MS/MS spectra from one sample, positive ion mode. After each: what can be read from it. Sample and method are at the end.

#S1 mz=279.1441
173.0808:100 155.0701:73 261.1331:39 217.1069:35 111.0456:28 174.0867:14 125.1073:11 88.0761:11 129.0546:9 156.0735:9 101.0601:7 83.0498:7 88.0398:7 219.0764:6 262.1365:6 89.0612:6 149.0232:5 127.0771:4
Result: Tentatively O=C(CCCCC(=O)OCCOCCO)OCCO or a related isomer (C12H22O7, [M+H]+). Estimated probability 0.52. Eluted at 2.2 min.
Possible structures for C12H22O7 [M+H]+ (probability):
- 0.27 O=C(CCCCC(=O)OCCOCCO)OCCO
- 0.03 6-[2-[2-(2-hydroxyethoxy)ethoxy]ethoxy]-6-oxohexanoic acid, O=C(O)CCCCC(=O)OCCOCCOCCO
- 0.70 not listed
Peak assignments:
- 83.0498 C5H7O+ (loss of C7H16O6)
- 89.0612 C4H9O2+ (loss of C8H14O5)
- 101.0601 C5H9O2+ (loss of C7H14O5)
- 111.0456 C6H7O2+ (loss of C6H16O5)
- 127.0771 C7H11O2+ (loss of C5H12O5)
- 129.0546 C6H9O3+ (loss of C6H14O4)
- 149.0232 C8H5O3+ (loss of C4H18O4)
- 173.0808 C8H13O4+ (loss of C4H10O3)
- 217.1069 C10H17O5+ (loss of C2H6O2)
- 261.1331 C12H21O6+ (loss of H2O)

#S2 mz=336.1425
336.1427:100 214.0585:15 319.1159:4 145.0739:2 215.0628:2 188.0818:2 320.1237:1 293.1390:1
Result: Likely formula C16H19N5O2 ([M+Na]+, ion C16H19N5NaO2+). Estimated probability 0.82. Eluted at 2.1 min.
Peak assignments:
- 214.0585 C9H9N3NaO2+ (loss of C7H10N2)
- 293.1390 C15H18N4NaO+ (loss of HNCO)
- 319.1159 C16H16N4NaO2+ (loss of NH3)
- 336.1427 precursor

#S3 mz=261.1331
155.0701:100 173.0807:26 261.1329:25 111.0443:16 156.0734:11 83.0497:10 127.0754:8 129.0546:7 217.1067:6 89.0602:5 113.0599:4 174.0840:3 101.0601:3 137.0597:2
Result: Probably not a sample metabolite as such: magnesium adduct ion, MgC12H19N3O2+. Estimated probability 0.65. Eluted at 2.1 min.

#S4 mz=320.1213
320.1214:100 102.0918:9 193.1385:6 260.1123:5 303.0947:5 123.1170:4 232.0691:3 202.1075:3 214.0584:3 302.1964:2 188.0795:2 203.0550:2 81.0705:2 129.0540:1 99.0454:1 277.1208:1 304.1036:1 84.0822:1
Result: Likely formula C13H19N3O5 ([M+Na]+, ion C13H19N3NaO5+). This scan alone may not settle the call. Estimated probability 0.84. Eluted at 2.1 min.
Peak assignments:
- 81.0705 C6H9+
- 84.0822 C5H10N+
- 99.0454 C5H7O2+
- 102.0918 C5H12NO+
- 123.1170 C9H15+ (loss of C4H4N3NaO5)
- 188.0795 C8H11N3NaO+ (loss of C5H8O4)
- 214.0584 C9H9N3NaO2+ (loss of C4H10O3)
- 232.0691 C9H11N3NaO3+ (loss of C4H8O2)
- 303.0947 C13H16N2NaO5+ (loss of NH3)
- 320.1214 precursor

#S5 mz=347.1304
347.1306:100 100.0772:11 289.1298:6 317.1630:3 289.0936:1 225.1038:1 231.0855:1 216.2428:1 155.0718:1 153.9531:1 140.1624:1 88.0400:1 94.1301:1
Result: Tentative composition C13H24NaO9+. Another ion of the same compound would help confirm this. Eluted at 2.2 min.

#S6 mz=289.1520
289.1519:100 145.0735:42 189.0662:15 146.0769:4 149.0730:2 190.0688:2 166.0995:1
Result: Tentative composition C14H22N2NaO3+. Estimated probability 0.69. Eluted at 2.1 min.
Peak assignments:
- 145.0735 C7H10N2Na+ (loss of C7H12O3)
- 289.1519 precursor

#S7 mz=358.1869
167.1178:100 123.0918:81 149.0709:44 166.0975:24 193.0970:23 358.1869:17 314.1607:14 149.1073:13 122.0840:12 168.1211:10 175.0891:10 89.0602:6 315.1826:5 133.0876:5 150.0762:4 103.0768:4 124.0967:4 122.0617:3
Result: Likely formula C18H23N5O3 ([M+H]+, ion C18H24N5O3+). Estimated probability 0.87. Eluted at 2.1 min.
Peak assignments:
- 103.0768 C5H11O2+
- 123.0918 C7H11N2+
- 149.0709 C8H9N2O+
- 149.1073 C9H13N2+
- 166.0975 C8H12N3O+ (loss of C10H12N2O2)
- 167.1178 C9H15N2O+ (loss of C9H9N3O2)
- 193.0970 C10H13N2O2+ (loss of C8H11N3O)
- 314.1607 C16H20N5O2+ (loss of C2H4O)
- 315.1826 C17H23N4O2+ (loss of HNCO)
- 358.1869 precursor

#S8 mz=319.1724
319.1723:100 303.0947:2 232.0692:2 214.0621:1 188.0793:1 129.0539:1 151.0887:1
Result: Ion formula C13H28NaO7+; adduct and structure open. Another ion of the same compound would help confirm this. Eluted at 2.1 min.

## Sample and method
Organism: Homo sapiens
Mass spectrometer: Q Exactive
Preparation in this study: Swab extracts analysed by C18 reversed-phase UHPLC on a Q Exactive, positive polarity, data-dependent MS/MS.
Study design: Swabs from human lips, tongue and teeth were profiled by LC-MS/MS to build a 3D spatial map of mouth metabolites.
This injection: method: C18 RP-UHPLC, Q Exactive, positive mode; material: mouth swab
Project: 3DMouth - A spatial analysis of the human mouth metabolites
Tags: Human, Swab, Mouth, Teeth
